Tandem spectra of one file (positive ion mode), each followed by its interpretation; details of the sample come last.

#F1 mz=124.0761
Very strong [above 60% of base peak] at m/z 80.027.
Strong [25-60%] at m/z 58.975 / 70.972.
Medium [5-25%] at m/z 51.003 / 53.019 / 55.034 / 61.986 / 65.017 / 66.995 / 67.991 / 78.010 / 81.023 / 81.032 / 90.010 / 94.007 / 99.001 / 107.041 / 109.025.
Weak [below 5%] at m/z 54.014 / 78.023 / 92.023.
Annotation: Best ion formula, uncertain: C7H10NO+. This scan alone may not settle the call. Some main peaks are unassigned, so the spectrum may be mixed. It comes off at 0.6 min.

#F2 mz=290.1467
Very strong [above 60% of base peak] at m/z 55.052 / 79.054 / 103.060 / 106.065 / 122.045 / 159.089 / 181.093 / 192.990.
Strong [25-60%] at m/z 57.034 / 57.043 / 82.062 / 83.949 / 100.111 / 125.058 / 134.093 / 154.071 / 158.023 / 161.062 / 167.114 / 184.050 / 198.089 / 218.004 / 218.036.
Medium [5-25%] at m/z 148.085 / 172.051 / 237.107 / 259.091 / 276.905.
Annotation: Fragments with one fitting formula: 106.065 C7H8N+, 100.111 C6H14N+, 79.054 C6H7+, 57.043 C2H5N2+, 57.034 C3H5O+. Formula: undetermined. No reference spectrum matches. It comes off at 0.6 min.

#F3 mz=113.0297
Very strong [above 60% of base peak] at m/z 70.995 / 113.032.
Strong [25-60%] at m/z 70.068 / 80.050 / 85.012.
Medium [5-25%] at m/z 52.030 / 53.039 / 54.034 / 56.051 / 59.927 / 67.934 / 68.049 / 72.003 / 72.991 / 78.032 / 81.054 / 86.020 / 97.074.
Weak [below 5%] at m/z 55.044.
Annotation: Mass differences fit HCN to 86.020. Fragments with one fitting formula: 80.050 C5H6N+, 68.049 C4H6N+, 54.034 C3H4N+, 53.039 C4H5+. Formula: undetermined. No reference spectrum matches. It comes off at 0.6 min.

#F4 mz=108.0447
Very strong [above 60% of base peak] at m/z 53.039 [C4H5+ loss of C2HNO] / 55.933.
Strong [25-60%] at m/z 51.022 [C4H3+ loss of C2H3NO].
Medium [5-25%] at m/z 51.983 / 53.994 / 54.033 [C3H4N+ loss of C3H2O] / 55.016 [C3H3O+ loss of C3H3N] / 55.053 / 56.019 / 56.051 / 63.022 [C5H3+ loss of CH3NO] / 66.048 / 67.041 / 80.048 [C5H6N+ loss of CO] / 81.050 / 81.939 / 94.029 [C5H4NO+ loss of CH2] / 94.055.
Weak [below 5%] at m/z 52.030 / 65.037.
Annotation: Ion C6H6NO+, likely [M+H]+ of C6H5NO; structure open. This scan alone may not settle the call. (p = 0.81). It comes off at 0.6 min.
Candidates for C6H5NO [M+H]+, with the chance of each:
  C=C1C=CN=CC1=O (in silico): 5%
  5-methylidenepyridin-2-one, C=C1C=CC(=O)N=C1: 4%
  3-methylidenepyridin-4-one, C=C1C=NC=CC1=O: 3%
  none of these: 88%

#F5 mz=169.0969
Very strong [above 60% of base peak] at m/z 70.065 [C4H8N+ loss of C4H5NO2].
Strong [25-60%] at m/z 72.045 [C3H6NO+ loss of C5H7NO].
Medium [5-25%] at m/z 58.995 / 67.056 [C5H7+] / 71.070 / 84.951 / 85.037 / 97.013 / 108.077 / 109.079 / 113.031 / 113.072 [C5H9N2O+ loss of C3H4O] / 139.045 / 141.102 [C7H13N2O+ loss of CO] / 144.054 / 152.051 / 169.095 [C8H13N2O2+ (precursor)].
Weak [below 5%] at m/z 65.039 [C5H5+] / 66.046 / 82.071 / 124.074 [C7H10NO+ loss of CH3NO] / 126.038 / 126.081 / 138.078 / 141.040 / 143.012 / 154.067.
Annotation: Ion C8H13N2O2+, likely [M+H]+ of C8H12N2O2; structure open. (p = 0.88). It comes off at 0.6 min.
Candidates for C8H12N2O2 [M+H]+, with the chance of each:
  Cyclo(-Ala-Pro), CC1N=C(O)C2CCCN2C1=O: 38%
  none of these: 62%

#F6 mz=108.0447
Very strong [above 60% of base peak] at m/z 53.040 [C4H5+ loss of C2HNO].
Strong [25-60%] at m/z 51.023 [C4H3+ loss of C2H3NO].
Medium [5-25%] at m/z 50.017 / 52.033 / 53.001 [C3HO+ loss of C3H5N] / 53.998 [C2NO+ loss of C4H6] / 54.038 / 55.017 [C3H3O+ loss of C3H3N] / 55.934 / 56.023 / 63.022 [C5H3+ loss of CH3NO] / 64.018 [C4H2N+ loss of C2H4O] / 65.039 [C5H5+ loss of HNCO] / 67.041 / 68.011 / 69.043 / 78.035 / 80.054 / 81.051 / 82.054.
Annotation: Ion C6H6NO+, likely [M+H]+ of C6H5NO; structure open. (p = 0.81). It comes off at 0.7 min.
Candidates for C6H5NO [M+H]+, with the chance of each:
  Nitrosobenzene, O=Nc1ccccc1: 21%
  Pyridine-3-carbaldehyde, O=Cc1cccnc1: 16%
  Pyridine-4-carbaldehyde, O=Cc1ccncc1: 5%
  Pyridine-2-carbaldehyde, O=Cc1ccccn1: 4%
  none of these: 54%

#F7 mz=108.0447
Very strong [above 60% of base peak] at m/z 53.040 [C4H5+ loss of C2HNO] / 54.032 [C3H4N+ loss of C3H2O].
Strong [25-60%] at m/z 51.022 [C4H3+ loss of C2H3NO] / 55.018 [C3H3O+ loss of C3H3N] / 80.049 [C5H6N+ loss of CO].
Medium [5-25%] at m/z 50.015 / 51.986 / 52.017 [C3H2N+ loss of C3H4O] / 53.001 [C3HO+ loss of C3H5N] / 53.019 / 54.949 / 55.052 / 55.935 / 56.022 / 56.048 / 62.014 / 63.022 [C5H3+ loss of CH3NO] / 66.033 [C4H4N+ loss of C2H2O] / 67.042 / 68.012 [C3H2NO+ loss of C3H4] / 76.017 / 79.043 / 81.045 / 82.066.
Annotation: Ion C6H6NO+, likely [M+H]+ of C6H5NO; structure open. (p = 0.83). It comes off at 0.7 min.
Candidates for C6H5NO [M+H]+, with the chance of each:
  C=C1C=CN=CC1=O (in silico): 5%
  5-methylidenepyridin-2-one, C=C1C=CC(=O)N=C1: 4%
  3-methylidenepyridin-4-one, C=C1C=NC=CC1=O: 4%
  none of these: 87%

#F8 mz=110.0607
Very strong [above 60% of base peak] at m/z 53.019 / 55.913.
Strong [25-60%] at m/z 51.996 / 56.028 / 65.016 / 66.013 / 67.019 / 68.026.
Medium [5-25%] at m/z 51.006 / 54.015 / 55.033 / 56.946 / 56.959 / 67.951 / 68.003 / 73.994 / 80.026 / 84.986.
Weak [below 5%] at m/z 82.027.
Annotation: Best ion formula, uncertain: C6H8NO+. This scan alone may not settle the call. Some main peaks are unassigned, so the spectrum may be mixed. It comes off at 0.7 min.

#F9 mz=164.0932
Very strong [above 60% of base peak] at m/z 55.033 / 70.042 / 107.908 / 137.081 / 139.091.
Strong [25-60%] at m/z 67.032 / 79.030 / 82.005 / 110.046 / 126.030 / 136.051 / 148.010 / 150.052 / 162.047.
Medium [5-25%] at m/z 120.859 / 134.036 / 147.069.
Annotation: Composition C7H10N5+; not identified further. This scan alone may not settle the call. It comes off at 0.7 min.

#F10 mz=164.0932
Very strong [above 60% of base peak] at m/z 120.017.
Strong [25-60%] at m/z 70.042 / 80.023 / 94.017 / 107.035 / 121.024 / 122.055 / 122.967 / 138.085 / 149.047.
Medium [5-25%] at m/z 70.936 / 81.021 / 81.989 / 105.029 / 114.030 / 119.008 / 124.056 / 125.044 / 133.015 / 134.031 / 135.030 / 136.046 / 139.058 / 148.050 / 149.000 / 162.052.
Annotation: Composition C7H10N5+; not identified further. This scan alone may not settle the call. Some main peaks are unassigned, so the spectrum may be mixed. It comes off at 0.7 min.

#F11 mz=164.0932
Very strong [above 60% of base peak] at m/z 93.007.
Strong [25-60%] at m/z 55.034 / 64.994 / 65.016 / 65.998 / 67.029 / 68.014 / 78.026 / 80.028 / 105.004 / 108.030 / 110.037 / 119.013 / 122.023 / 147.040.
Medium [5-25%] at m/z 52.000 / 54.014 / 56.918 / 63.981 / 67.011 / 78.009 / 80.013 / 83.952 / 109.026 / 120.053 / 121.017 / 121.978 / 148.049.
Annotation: Best ion formula, uncertain: C7H10N5+. This scan alone may not settle the call. Some main peaks are unassigned, so the spectrum may be mixed. It comes off at 0.7 min.

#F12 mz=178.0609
Very strong [above 60% of base peak] at m/z 81.022 / 105.021 / 136.022.
Medium [5-25%] at m/z 51.004 / 53.003 [C3HO+] / 53.018 / 54.013 / 63.001 / 66.012 / 66.021 / 67.017 [C4H3O+] / 68.024 / 70.043 / 78.009 [C3N3+] / 79.005 / 91.003 / 92.013 / 93.020 / 94.037 / 104.942 / 106.022 / 108.008 / 108.033 / 109.016 / 110.019 / 137.022 / 160.023 / 163.066.
Annotation: Best ion formula, uncertain: C8H8N3O2+. (p = 0.57). It comes off at 0.7 min.

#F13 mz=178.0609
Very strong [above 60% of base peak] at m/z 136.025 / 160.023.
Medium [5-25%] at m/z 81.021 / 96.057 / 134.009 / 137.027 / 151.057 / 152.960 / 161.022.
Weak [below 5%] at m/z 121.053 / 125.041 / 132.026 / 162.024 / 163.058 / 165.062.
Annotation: Best ion formula, uncertain: C8H8N3O2+. This scan alone may not settle the call. It comes off at 0.7 min.

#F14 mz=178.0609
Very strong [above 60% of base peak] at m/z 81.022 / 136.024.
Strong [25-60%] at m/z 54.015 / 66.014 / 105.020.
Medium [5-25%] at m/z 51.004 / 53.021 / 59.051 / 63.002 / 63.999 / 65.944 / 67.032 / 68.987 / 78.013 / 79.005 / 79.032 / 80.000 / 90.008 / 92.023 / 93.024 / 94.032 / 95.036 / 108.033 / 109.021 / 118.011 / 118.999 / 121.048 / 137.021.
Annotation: Best ion formula, uncertain: C8H8N3O2+. This scan alone may not settle the call. Some main peaks are unassigned, so the spectrum may be mixed. It comes off at 0.7 min.

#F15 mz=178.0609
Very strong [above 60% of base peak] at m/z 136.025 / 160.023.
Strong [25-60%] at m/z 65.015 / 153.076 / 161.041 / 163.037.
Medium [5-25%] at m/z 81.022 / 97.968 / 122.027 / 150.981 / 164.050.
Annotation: Best ion formula, uncertain: C8H8N3O2+. This scan alone may not settle the call. It comes off at 0.8 min.

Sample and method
Species: Antarctic bacteria
Acquired on: Agilent QTOF
Study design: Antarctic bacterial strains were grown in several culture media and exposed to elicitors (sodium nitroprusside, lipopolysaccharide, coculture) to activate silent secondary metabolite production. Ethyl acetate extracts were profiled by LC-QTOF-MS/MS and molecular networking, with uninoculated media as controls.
Sample metadata: medium: YES; treatment: sodium nitroprusside (SNP)
Dataset: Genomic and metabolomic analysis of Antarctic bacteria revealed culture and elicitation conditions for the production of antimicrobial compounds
